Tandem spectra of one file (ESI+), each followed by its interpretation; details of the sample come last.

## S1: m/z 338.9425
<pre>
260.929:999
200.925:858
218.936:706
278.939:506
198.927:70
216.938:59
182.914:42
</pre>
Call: Reads as inorganic or metal-containing ion. Eluted at 40 s.

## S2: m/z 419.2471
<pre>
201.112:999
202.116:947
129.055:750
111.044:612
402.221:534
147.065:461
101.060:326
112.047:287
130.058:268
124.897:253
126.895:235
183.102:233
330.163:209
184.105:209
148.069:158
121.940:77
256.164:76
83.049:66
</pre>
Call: Likely formula C20H32O8 ([M+NH4]+, ion C20H36NO8+). What was isolated is the M+1 isotope of that ion. Eluted at 45 s.

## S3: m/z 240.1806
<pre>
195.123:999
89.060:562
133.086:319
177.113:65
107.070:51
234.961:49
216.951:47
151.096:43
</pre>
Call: [M+NH4]+ of C10H22O5, probably 3,6,9,12-Tetraoxatetradecan-1-ol, CCOCCOCCOCCOCCO. Likely class: Organooxygen compounds. Eluted at 99 s.
Fragment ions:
  m/z 89.060 C4H9O2+
  m/z 107.070 C4H11O3+
  m/z 151.096 C6H15O4+
  m/z 177.113 C8H17O4+
  m/z 195.123 C8H19O5+
Structure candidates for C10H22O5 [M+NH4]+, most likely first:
  0.72 3,6,9,12-Tetraoxatetradecan-1-ol, CCOCCOCCOCCOCCO
  0.28 not listed

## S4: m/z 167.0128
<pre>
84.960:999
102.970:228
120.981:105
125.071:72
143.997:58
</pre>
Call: Reads as inorganic or metal-containing ion. Eluted at 194 s.

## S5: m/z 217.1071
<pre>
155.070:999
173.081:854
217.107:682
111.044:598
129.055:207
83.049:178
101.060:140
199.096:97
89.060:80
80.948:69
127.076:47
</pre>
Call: [M+H]+ of C10H16O5; a weak lead is Lactone G (AA-DEG), O=C1CCCCC(=O)OCCOCCO1 or something close to it. Eluted at 201 s.
Fragment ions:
  m/z 83.049 C5H7O+
  m/z 89.060 C4H9O2+
  m/z 101.060 C5H9O2+
  m/z 111.044 C6H7O2+
  m/z 127.076 C7H11O2+
  m/z 129.055 C6H9O3+
  m/z 155.070 C8H11O3+
  m/z 173.081 C8H13O4+
  m/z 199.096 C10H15O4+
  m/z 217.107 C10H17O5+ precursor
Structure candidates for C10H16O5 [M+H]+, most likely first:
  0.45 Lactone G (AA-DEG), O=C1CCCCC(=O)OCCOCCO1
  0.55 not listed

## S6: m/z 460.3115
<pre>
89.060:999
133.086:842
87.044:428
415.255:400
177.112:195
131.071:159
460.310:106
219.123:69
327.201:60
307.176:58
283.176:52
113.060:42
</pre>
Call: Likely formula C20H42O10 ([M+NH4]+, ion C20H46NO10+). Likely class: Organooxygen compounds. Eluted at 225 s.
Fragment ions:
  m/z 87.044 C4H7O2+
  m/z 89.060 C4H9O2+
  m/z 113.060 C6H9O2+
  m/z 131.071 C6H11O3+
  m/z 133.086 C6H13O3+
  m/z 177.112 C8H17O4+
  m/z 219.123 C10H19O5+
  m/z 283.176 C12H27O7+
  m/z 327.201 C14H31O8+
  m/z 415.255 C18H39O10+
  m/z 460.310 C20H46NO10+ precursor
Structure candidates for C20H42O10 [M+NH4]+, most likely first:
  0.54 PEG-10EO, CCOCCOCCOCCOCCOCCOCCOCCOCCOCCO
  0.46 not listed

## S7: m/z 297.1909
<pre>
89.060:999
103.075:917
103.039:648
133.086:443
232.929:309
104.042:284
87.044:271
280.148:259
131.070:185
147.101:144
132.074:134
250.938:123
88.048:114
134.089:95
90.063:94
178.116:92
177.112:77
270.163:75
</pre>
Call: Tentatively hexaethylene glycol monomethyl ether, COCCOCCOCCOCCOCCOCCO (C13H28O7, [M+H]+). Likely class: Organooxygen compounds. Eluted at 225 s.
Fragment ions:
  m/z 87.044 C4H7O2+
  m/z 89.060 C4H9O2+
  m/z 103.039 C4H7O3+
  m/z 103.075 C5H11O2+
  m/z 131.070 C6H11O3+
  m/z 133.086 C6H13O3+
  m/z 147.101 C7H15O3+
  m/z 177.112 C8H17O4+
Structure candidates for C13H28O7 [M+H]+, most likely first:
  0.52 hexaethylene glycol monomethyl ether, COCCOCCOCCOCCOCCOCCO
  0.48 not listed

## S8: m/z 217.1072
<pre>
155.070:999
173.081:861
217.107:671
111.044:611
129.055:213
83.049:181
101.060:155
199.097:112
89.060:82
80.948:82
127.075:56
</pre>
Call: [M+H]+ of C10H16O5; a weak lead is Lactone G (AA-DEG), O=C1CCCCC(=O)OCCOCCO1 or something close to it. Eluted at 234 s.
Fragment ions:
  m/z 83.049 C5H7O+
  m/z 89.060 C4H9O2+
  m/z 101.060 C5H9O2+
  m/z 111.044 C6H7O2+
  m/z 127.075 C7H11O2+
  m/z 129.055 C6H9O3+
  m/z 155.070 C8H11O3+
  m/z 173.081 C8H13O4+
  m/z 199.097 C10H15O4+
  m/z 217.107 C10H17O5+ precursor
Structure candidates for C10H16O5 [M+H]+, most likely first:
  0.45 Lactone G (AA-DEG), O=C1CCCCC(=O)OCCOCCO1
  0.55 not listed

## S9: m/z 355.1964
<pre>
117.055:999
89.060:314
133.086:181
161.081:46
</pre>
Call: Tentatively COC(=O)COCCOCCOCCOCCOCCOCCO (C15H30O9, [M+H]+). Likely class: Carboxylic acids and derivatives. Eluted at 251 s.
Fragment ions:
  m/z 89.060 C4H9O2+
  m/z 117.055 C5H9O3+
  m/z 133.086 C6H13O3+
  m/z 161.081 C7H13O4+
Structure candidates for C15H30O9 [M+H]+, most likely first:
  0.62 COC(=O)COCCOCCOCCOCCOCCOCCO
  0.38 not listed

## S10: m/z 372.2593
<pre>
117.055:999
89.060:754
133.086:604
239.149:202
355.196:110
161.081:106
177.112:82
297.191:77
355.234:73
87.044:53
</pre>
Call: Likely formula C16H34O8 ([M+NH4]+, ion C16H38NO8+). Eluted at 254 s.
Fragment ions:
  m/z 87.044 C4H7O2+
  m/z 89.060 C4H9O2+
  m/z 117.055 C5H9O3+
  m/z 133.086 C6H13O3+
  m/z 161.081 C7H13O4+
  m/z 177.112 C8H17O4+
  m/z 239.149 C10H23O6+
  m/z 297.191 C13H29O7+
  m/z 355.234 C16H35O8+

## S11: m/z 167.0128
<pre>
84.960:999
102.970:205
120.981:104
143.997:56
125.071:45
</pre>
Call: Reads as inorganic or metal-containing ion. Eluted at 260 s.

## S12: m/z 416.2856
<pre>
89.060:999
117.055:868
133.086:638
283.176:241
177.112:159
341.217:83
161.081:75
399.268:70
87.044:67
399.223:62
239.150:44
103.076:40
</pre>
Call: Likely formula C18H38O9 ([M+NH4]+, ion C18H42NO9+). Eluted at 270 s.
Fragment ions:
  m/z 87.044 C4H7O2+
  m/z 89.060 C4H9O2+
  m/z 103.076 C5H11O2+
  m/z 117.055 C5H9O3+
  m/z 133.086 C6H13O3+
  m/z 161.081 C7H13O4+
  m/z 177.112 C8H17O4+
  m/z 239.150 C10H23O6+
  m/z 283.176 C12H27O7+
  m/z 341.217 C15H33O8+

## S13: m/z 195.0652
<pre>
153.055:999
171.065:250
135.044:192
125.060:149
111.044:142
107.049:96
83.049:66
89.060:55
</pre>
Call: [M+H]+ of C10H10O4; a weak lead is Vanillin acetate, COc1cc(C=O)ccc1OC(C)=O or something close to it. Eluted at 273 s.
Fragment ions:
  m/z 83.049 C5H7O+
  m/z 107.049 C7H7O+
  m/z 111.044 C6H7O2+
  m/z 125.060 C7H9O2+
  m/z 135.044 C8H7O2+
  m/z 153.055 C8H9O3+
Structure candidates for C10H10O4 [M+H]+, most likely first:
  0.18 Vanillin acetate, COc1cc(C=O)ccc1OC(C)=O
  0.07 (5-formyl-2-methoxyphenyl) acetate, COc1ccc(C=O)cc1OC(C)=O
  0.75 not listed

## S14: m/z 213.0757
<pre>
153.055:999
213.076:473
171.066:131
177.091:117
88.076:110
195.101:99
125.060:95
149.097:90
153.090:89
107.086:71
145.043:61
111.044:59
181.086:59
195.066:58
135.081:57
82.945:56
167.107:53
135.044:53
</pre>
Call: Likely formula C10H12O5 ([M+H]+, ion C10H13O5+). Eluted at 276 s.
Fragment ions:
  m/z 107.086 C8H11+
  m/z 111.044 C6H7O2+
  m/z 125.060 C7H9O2+
  m/z 135.044 C8H7O2+
  m/z 135.081 C9H11O+
  m/z 153.055 C8H9O3+
  m/z 171.066 C8H11O4+
  m/z 195.066 C10H11O4+
  m/z 213.076 C10H13O5+ precursor

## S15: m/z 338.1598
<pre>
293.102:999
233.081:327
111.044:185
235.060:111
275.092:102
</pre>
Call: Likely formula C17H20O6 ([M+NH4]+, ion C17H24NO6+). Eluted at 286 s.
Fragment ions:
  m/z 111.044 C6H7O2+
  m/z 233.081 C13H13O4+
  m/z 235.060 C12H11O5+
  m/z 275.092 C15H15O5+
  m/z 293.102 C15H17O6+

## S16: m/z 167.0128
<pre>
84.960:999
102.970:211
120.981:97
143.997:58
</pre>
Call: Probably not a sample metabolite as such: calcium adduct ion, CaC5H7N2O2+. Eluted at 294 s.

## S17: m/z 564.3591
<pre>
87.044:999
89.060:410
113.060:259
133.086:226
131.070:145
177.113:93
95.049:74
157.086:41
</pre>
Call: [M+NH4]+ of C24H50O13, probably dodecaethylene glycol, OCCOCCOCCOCCOCCOCCOCCOCCOCCOCCOCCOCCO. Likely class: Organooxygen compounds. Eluted at 308 s.
Fragment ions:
  m/z 87.044 C4H7O2+
  m/z 89.060 C4H9O2+
  m/z 95.049 C6H7O+
  m/z 113.060 C6H9O2+
  m/z 131.070 C6H11O3+
  m/z 133.086 C6H13O3+
  m/z 157.086 C8H13O3+
  m/z 177.113 C8H17O4+
Structure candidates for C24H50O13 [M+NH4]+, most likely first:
  0.86 dodecaethylene glycol, OCCOCCOCCOCCOCCOCCOCCOCCOCCOCCOCCOCCO
  0.14 not listed

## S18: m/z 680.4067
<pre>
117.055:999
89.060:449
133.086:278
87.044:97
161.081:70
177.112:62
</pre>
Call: Tentatively COC(=O)COCCOCCOCCOCCOCCOCCOCCOCCOCCOCCOCCOCCOCCO (C29H58O16, [M+NH4]+). Likely class: Carboxylic acids and derivatives. Eluted at 324 s.
Fragment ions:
  m/z 87.044 C4H7O2+
  m/z 89.060 C4H9O2+
  m/z 117.055 C5H9O3+
  m/z 133.086 C6H13O3+
  m/z 161.081 C7H13O4+
  m/z 177.112 C8H17O4+
Structure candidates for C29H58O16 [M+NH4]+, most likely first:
  0.69 COC(=O)COCCOCCOCCOCCOCCOCCOCCOCCOCCOCCOCCOCCOCCO
  0.03 O=C(O)CCOCCOCCOCCOCCOCCOCCOCCOCCOCCOCCOCCOCCOCCO
  0.28 not listed

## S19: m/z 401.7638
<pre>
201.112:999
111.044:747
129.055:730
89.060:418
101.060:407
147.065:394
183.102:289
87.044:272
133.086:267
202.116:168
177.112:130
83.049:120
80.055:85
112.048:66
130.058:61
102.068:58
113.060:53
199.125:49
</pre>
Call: Fragments with one fitting formula: 89.060 C4H9O2+, 87.044 C4H7O2+. Eluted at 347 s.

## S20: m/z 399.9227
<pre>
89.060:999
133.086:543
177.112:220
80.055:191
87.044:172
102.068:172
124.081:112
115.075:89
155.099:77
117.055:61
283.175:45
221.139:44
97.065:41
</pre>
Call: Fragments with one fitting formula: 117.055 C5H9O3+, 89.060 C4H9O2+, 87.044 C4H7O2+. Eluted at 356 s.

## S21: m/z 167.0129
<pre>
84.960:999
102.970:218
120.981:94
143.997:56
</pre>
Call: Reads as inorganic or metal-containing ion. Eluted at 364 s.

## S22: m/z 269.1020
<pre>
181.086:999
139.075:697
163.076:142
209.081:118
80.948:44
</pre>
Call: Likely formula C13H16O6 ([M+H]+, ion C13H17O6+). Eluted at 372 s.
Fragment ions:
  m/z 139.075 C8H11O2+
  m/z 163.076 C10H11O2+
  m/z 181.086 C10H13O3+
  m/z 209.081 C11H13O4+

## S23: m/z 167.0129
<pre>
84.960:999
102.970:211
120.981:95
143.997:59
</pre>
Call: Reads as inorganic or metal-containing ion. Eluted at 526 s.

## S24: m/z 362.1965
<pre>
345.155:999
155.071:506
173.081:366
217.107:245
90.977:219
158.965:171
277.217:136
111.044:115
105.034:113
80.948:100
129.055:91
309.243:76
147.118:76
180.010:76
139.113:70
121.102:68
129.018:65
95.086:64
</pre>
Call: Formula candidates: C20H28NO5+ (66% of fragment height). Fragments with one fitting formula: 147.118 C11H15+, 121.102 C9H13+, 95.086 C7H11+. Eluted at 578 s.

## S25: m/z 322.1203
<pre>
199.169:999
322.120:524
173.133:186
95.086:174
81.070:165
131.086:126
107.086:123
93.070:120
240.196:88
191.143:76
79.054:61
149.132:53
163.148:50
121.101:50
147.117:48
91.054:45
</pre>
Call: Fragments with one fitting formula: 173.133 C13H17+, 163.148 C12H19+, 149.132 C11H17+, 131.086 C10H11+, 107.086 C8H11+, 95.086 C7H11+, 93.070 C7H9+, 81.070 C6H9+, 79.054 C6H7+. Eluted at 589 s.

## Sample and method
Source given for the study: environmental samples
Instrument: Q Exactive
Study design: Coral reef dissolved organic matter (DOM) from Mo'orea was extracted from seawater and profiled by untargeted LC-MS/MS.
Sample: setting: coral reef, Mo'orea; material: seawater DOM (PPL extract); method: Q Exactive LC-MS/MS, PPL extract
Project: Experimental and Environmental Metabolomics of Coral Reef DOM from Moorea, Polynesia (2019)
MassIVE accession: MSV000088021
